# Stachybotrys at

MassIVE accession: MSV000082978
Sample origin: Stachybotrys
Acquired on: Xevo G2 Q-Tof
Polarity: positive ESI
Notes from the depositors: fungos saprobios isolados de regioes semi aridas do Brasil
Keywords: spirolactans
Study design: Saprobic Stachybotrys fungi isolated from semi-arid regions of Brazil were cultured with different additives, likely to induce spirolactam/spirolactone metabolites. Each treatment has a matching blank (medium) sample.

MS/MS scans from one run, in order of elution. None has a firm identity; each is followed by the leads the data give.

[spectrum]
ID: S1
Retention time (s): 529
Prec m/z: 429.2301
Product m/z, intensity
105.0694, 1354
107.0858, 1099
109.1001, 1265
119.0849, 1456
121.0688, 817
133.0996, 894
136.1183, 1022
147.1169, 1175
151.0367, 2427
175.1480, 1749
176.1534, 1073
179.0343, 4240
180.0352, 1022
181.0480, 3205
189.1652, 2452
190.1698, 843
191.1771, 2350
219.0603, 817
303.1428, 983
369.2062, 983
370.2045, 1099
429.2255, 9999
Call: Ion formula C25H33O6+; adduct and structure open.

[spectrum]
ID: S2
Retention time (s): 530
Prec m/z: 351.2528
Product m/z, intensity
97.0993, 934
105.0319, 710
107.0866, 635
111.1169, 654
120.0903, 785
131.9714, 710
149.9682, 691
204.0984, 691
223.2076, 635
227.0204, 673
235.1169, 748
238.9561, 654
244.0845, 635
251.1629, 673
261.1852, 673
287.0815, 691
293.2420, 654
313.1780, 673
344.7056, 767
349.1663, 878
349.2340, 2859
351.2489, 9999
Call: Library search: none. No confident formula. Fragments with one fitting formula: 111.1169 C8H15+.

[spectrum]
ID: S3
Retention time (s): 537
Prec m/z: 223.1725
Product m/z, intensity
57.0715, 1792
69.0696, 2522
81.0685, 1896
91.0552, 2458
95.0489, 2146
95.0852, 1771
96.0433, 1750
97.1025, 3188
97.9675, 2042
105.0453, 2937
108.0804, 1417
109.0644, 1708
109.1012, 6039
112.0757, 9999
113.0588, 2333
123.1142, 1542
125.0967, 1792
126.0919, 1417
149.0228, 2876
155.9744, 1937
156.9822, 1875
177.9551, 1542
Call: Tentative composition C14H23O2+. Much of the strong signal is not assigned to this ion.

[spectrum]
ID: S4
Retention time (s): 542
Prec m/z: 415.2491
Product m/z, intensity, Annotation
58.0740, 265, 
69.0695, 229, 
71.0869, 241, 
95.0847, 488, C7H11+
109.0614, 329, 
133.0997, 235, 
135.1189, 241, 
163.0397, 2269, C9H7O3+
165.0538, 9999, C9H9O3+
166.0562, 1217, 
177.1614, 406, 
178.0594, 411, 
189.0184, 253, 
189.1611, 1158, 
191.1791, 1399, C14H23+
192.1803, 323, 
212.9807, 229, 
273.1437, 270, 
301.1425, 400, 
303.0511, 241, 
413.2298, 317, 
413.3159, 329, 
Call: Likely formula C25H34O5 ([M+H]+, ion C25H35O5+). Confidence 0.89.

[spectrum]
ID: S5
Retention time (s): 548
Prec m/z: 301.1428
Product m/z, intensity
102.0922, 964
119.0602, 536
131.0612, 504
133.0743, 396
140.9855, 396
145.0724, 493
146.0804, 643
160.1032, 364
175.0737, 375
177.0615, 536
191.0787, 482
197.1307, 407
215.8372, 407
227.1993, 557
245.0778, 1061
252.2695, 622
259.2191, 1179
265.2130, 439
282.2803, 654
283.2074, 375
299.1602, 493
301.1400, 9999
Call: Tentative composition C16H22NaO4+. A better scan would help confirm this.

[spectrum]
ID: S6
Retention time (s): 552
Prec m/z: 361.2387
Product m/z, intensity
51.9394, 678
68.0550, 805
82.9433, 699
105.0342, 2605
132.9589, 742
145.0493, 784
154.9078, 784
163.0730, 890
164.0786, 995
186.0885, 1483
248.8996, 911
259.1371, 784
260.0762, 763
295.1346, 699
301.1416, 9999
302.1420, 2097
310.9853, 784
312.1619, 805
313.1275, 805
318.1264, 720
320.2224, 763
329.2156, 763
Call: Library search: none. No confident formula.

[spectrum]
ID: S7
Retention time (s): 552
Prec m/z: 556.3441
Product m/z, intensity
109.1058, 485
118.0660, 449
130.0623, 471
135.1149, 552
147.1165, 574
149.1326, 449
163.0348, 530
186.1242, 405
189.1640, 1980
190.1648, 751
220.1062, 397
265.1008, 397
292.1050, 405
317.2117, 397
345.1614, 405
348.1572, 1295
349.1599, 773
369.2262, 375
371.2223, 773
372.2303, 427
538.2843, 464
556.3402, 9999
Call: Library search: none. No confident formula. Fragments with one fitting formula: 149.1326 C11H17+, 147.1165 C11H15+.

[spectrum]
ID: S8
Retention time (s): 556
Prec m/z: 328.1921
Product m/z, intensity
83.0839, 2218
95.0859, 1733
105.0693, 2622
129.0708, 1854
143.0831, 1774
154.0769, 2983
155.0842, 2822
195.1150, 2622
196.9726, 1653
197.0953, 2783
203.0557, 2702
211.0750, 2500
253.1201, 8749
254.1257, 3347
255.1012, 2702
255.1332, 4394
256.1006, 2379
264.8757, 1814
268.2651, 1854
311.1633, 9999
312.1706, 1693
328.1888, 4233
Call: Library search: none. No confident formula. Mass differences fit NH3 to 311.1633. Fragments with one fitting formula: 105.0693 C8H9+, 95.0859 C7H11+.

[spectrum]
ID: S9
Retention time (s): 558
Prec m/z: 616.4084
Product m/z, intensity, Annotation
81.0688, 327, 
91.0518, 336, 
93.0691, 367, 
94.0643, 654, C6H8N+
95.0833, 323, 
97.1011, 336, 
121.0987, 473, 
126.0902, 915, C7H12NO+
138.0914, 4052, C8H12NO+
139.0945, 504, 
156.1012, 1047, C8H14NO2+
280.2665, 362, 
388.3192, 548, C25H42NO2+
400.3141, 309, 
418.3343, 848, 
436.3409, 9999, C26H46NO4+
437.3429, 2359, 
438.3446, 384, 
454.3492, 1484, C26H48NO5+
455.3540, 353, 
598.3950, 3039, C32H56NO9+
599.4028, 490, 
Call: Likely formula C32H57NO10 ([M+H]+, ion C32H58NO10+). Confidence 0.86.

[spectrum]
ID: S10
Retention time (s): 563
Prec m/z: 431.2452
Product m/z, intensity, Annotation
81.0683, 623, 
95.0840, 551, 
107.0496, 725, C7H7O+
109.1023, 654, 
121.1043, 787, 
133.1030, 715, 
135.0419, 490, 
145.0276, 582, C9H5O2+
163.0386, 8896, C9H7O3+
164.0414, 960, 
179.0418, 429, 
191.1791, 817, C14H23+
201.0513, 592, 
220.0224, 643, 
335.1619, 490, C22H23O3+
353.1716, 817, C22H25O4+
353.2090, 562, C23H29O3+
362.1142, 419, 
413.2316, 9999, C25H33O5+
414.2352, 2544, 
415.2318, 480, 
429.2260, 1195, 
Call: Likely Stachybotrysin B, CC(=O)OC1CCC2(C)C(CCC(C)C23Cc2c(O)cc(CO)c(C=O)c2O3)C1(C)C or a close isomer (C25H34O6, [M+H]+). Confidence 0.71.
Structure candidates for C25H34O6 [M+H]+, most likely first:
Stachybotrysin B, CC(=O)OC1CCC2(C)C(CCC(C)C23Cc2c(O)cc(CO)c(C=O)c2O3)C1(C)C 0.24
Myrothecisin C, CC(=O)OC1CC=C2C(CCC(C)C2(C)Cc2c(O)cc(CO)c(C=O)c2O)C1(C)C 0.06
Hongoquercin B, CC(=O)OC1CCC2(C)C3Cc4c(cc(C)c(C(=O)O)c4O)OC3(C)CCC2C1(C)C 0.04
CC(=O)OC1CCC2(C)C(CCC(C)C23Cc2c(cc(CO)c(C=O)c2O)O3)C1(C)C (in silico) 0.03
not listed 0.63

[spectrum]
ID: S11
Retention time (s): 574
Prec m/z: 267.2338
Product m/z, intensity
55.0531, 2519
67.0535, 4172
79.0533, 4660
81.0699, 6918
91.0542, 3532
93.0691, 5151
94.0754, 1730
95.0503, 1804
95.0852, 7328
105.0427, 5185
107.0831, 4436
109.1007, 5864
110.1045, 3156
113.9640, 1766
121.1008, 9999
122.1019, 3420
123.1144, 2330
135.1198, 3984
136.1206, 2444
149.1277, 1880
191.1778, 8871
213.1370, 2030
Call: Ion formula C17H31O2+; adduct and structure open.

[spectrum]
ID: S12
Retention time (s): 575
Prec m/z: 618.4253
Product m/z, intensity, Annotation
82.0650, 743, C5H8N+
85.0274, 453, C4H5O2+
94.0654, 561, C6H8N+
120.0815, 507, C8H10N+
126.0910, 3103, C7H12NO+
138.0911, 6957, C8H12NO+
139.0931, 748, 
156.1012, 1820, C8H14NO2+
315.1559, 536, 
408.3424, 393, 
420.3484, 865, C26H46NO3+
421.3545, 831, 
436.3420, 453, C26H46NO4+
437.3474, 315, 
438.3553, 9999, C26H48NO4+
439.3597, 3227, 
440.3626, 1279, 
456.3673, 1568, C26H50NO5+
457.3665, 748, C30H49O3+
548.2871, 305, 
600.4073, 2839, C32H58NO9+
601.4137, 1604, C32H59NO9+•
Call: Likely the lipid HexCer 26:2;O4 (C32H59NO10, [M+H]+). Confidence 0.78.

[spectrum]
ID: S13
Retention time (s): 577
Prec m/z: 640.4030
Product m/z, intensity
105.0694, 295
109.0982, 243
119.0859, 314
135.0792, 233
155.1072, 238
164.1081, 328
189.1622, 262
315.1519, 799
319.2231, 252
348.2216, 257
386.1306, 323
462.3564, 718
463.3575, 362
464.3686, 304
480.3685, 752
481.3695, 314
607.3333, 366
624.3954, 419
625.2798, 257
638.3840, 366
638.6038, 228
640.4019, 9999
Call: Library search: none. No confident formula. Fragments with one fitting formula: 155.1072 C9H15O2+, 119.0859 C9H11+, 105.0694 C8H9+.

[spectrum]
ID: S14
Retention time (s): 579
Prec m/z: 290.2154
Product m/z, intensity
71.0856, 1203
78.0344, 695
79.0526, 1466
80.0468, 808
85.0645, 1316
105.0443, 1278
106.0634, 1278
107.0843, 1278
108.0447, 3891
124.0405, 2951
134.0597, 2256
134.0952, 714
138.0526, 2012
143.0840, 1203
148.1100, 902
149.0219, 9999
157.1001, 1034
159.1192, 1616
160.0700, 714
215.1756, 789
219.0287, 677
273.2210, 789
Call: Tentative composition C18H28NO2+. Much of the strong signal is not assigned to this ion.

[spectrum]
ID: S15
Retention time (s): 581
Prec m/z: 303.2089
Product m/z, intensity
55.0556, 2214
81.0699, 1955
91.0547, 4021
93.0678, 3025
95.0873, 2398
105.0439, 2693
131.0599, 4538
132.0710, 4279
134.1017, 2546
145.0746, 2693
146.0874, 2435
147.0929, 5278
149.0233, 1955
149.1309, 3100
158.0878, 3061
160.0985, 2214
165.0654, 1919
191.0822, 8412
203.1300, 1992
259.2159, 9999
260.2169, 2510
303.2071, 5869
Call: Ion formula C18H27N2O2+; adduct and structure open. A better scan would help confirm this.

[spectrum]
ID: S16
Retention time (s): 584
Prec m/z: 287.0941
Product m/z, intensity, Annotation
69.0693, 444, C5H9+
91.0539, 366, C7H7+
111.1166, 498, 
139.1142, 503, 
159.1197, 402, 
183.0431, 510, C12H7O2+
185.1156, 1181, 
197.0593, 420, C13H9O2+
200.0452, 677, C12H8O3+•
201.0570, 426, 
203.1266, 1816, 
204.1276, 360, 
211.0408, 629, 
212.0461, 330, 
215.0681, 1013, 
216.0802, 551, 
226.0603, 971, 
229.0486, 869, C13H9O4+
243.0636, 4345, C14H11O4+
244.0721, 2990, C14H12O4+•
245.0749, 467, 
287.0922, 9999, C16H15O5+ (precursor)
Call: Tentatively Lichexanthone, COc1cc(C)c2c(=O)c3c(O)cc(OC)cc3oc2c1 or a related isomer (C16H14O5, [M+H]+). Class: Benzopyrans. Confidence 0.69.
Structure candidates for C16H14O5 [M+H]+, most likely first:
Lichexanthone, COc1cc(C)c2c(=O)c3c(O)cc(OC)cc3oc2c1 0.25
1,6-dihydroxy-3-methoxy-4,8-dimethylxanthen-9-one, COc1cc(O)c2c(=O)c3c(C)cc(O)cc3oc2c1C 0.13
COc1cc(C)c2c(=O)c3c(OC)cc(O)cc3oc2c1 0.04
not listed 0.58

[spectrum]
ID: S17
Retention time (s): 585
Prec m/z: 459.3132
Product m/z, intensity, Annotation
69.0695, 4689, C5H9+
81.0694, 1529, C6H9+
93.0696, 1197, C7H9+
105.0713, 1284, 
109.1017, 1068, C8H13+
121.0993, 1328, 
125.1307, 1529, 
133.1008, 1559, C10H13+
143.0863, 1817, C11H11+
145.0987, 1616, 
171.1175, 1732, C13H15+
173.0933, 1197, 
173.1344, 1313, 
195.1164, 1053, C15H15+
317.1713, 2553, 
333.1656, 1500, 
423.2910, 1413, C28H39O3+
441.2974, 9999, C28H41O4+
442.3063, 3015, C28H42O4+•
443.3128, 2295, 
457.2945, 1933, 
459.3111, 6030, C28H43O5+ (precursor)
Call: Tentative composition C28H43O5+. Confidence 0.74.

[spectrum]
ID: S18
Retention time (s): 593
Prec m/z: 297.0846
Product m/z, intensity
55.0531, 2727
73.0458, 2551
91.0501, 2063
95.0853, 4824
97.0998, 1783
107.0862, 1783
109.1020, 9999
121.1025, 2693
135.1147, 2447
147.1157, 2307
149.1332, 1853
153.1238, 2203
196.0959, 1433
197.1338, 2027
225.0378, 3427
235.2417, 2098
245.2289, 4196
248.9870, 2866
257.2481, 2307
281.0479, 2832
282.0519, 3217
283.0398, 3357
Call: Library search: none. No confident formula. Fragments with one fitting formula: 107.0862 C8H11+, 95.0853 C7H11+, 55.0531 C4H7+.

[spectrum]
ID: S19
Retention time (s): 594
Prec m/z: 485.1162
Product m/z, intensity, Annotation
69.0703, 237, C5H9+
107.0864, 208, C5H12FO+
133.0997, 218, 
135.1166, 295, 
183.1123, 179, 
223.0610, 218, 
224.0629, 597, 
225.0439, 282, 
227.0428, 532, 
228.0368, 211, 
254.1538, 175, 
283.0504, 188, 
298.0841, 260, 
299.0614, 240, 
300.0644, 357, 
301.0616, 260, 
302.0587, 250, 
374.1025, 337, 
425.3037, 179, 
451.2809, 276, 
483.3044, 773, 
485.1122, 9999, C23H21F3N2NaO3S+ (precursor)
Call: Tentative composition C23H21F3N2NaO3S+. Another ion of the same compound would help confirm this. Confidence 0.88.

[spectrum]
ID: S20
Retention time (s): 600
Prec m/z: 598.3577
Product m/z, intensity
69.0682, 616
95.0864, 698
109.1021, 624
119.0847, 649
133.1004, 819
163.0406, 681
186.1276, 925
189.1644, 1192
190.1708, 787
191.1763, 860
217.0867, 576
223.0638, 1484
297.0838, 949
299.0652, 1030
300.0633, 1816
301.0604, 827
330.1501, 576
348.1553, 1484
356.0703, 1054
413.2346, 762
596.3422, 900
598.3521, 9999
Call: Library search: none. No confident formula. Fragments with one fitting formula: 133.1004 C10H13+, 119.0847 C9H11+, 109.1021 C8H13+, 95.0864 C7H11+.

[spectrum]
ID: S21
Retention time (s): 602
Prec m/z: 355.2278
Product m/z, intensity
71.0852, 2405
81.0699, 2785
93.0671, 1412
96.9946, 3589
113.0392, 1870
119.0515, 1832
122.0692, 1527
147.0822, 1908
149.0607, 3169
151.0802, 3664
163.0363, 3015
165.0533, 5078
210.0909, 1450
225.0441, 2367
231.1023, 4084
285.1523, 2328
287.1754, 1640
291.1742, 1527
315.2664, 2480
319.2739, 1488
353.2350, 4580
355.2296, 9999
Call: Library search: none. No confident formula. Fragments with one fitting formula: 113.0392 C9H5+, 81.0699 C6H9+, 71.0852 C5H11+.

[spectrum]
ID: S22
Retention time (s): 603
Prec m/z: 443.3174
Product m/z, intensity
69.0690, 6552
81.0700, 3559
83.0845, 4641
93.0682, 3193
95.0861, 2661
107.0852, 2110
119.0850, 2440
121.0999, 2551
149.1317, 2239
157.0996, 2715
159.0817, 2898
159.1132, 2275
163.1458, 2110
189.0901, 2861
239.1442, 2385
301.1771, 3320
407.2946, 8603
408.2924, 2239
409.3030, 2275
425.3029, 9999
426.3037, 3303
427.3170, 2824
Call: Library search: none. No confident formula. Mass differences fit H2O to 425.3029. Fragments with one fitting formula: 149.1317 C11H17+, 119.0850 C9H11+, 107.0852 C8H11+, 95.0861 C7H11+, 83.0845 C6H11+, 81.0700 C6H9+, 69.0690 C5H9+.
